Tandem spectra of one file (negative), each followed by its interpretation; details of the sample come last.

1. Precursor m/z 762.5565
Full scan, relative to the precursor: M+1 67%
59.0129 3
203.1750 3
227.2004 12
253.2139 12
255.2327 3
257.2280 3
277.2151 4
278.1072 3
281.2447 18
301.2189 50 C20H29O2-
303.2296 3
478.2960 7 C23H45NO7P-
483.2786 3
688.4921 100 C37H71NO8P-
702.4898 3
703.4511 3
712.4812 11
Assignment: Probably PC O-32:1, C40H80NO7P, as [M+HCOO]-. This scan alone may not settle the call. tR 2.2 min.

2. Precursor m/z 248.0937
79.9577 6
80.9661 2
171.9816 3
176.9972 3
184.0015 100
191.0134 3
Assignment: Likely multiply charged ion. Another ion of the same compound would help confirm this. tR 2.2 min.

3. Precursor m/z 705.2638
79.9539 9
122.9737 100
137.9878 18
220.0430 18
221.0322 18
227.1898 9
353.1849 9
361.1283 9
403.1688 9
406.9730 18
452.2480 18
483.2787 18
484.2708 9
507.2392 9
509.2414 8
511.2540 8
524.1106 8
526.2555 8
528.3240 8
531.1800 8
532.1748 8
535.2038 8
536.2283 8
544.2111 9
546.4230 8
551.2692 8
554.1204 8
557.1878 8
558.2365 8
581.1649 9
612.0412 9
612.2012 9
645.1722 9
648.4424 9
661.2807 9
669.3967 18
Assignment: Candidate ion formulas, none certain: C35H40F3N2O10- (79% of fragment height). If right, neutral C35H41F3N2O10, [M-H]-. Under C35H40F3N2O10-: peaks explained: 661.2807 C34H40F3N2O8-, 581.1649 C28H28F3O10-, 122.9737 C2FO5-. tR 2.2 min.

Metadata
Species: Haliotis discus hannai
MS platform: ABI Sciex 5600 TripleTOF
Study design: Juvenile Pacific abalone were acclimated at 10 °C or 30 °C for 62 days, then exposed to acute 31 °C heat stress. Hepatopancreas metabolomes were compared before and after heat exposure to study metabolic adaptation to heat.
Acclimation: 30 °C for 62 days
Method: negative ion mode, HILIC
Treatment: 31 °C acute heat for 3 hours
Material: hepatopancreas
Run details: heat exposure: group H exposure to 31°C for 3hours
Title: Metabolomics Adaptation of Juvenile Pacific Abalone Haliotis discus hannai to Heat Stress
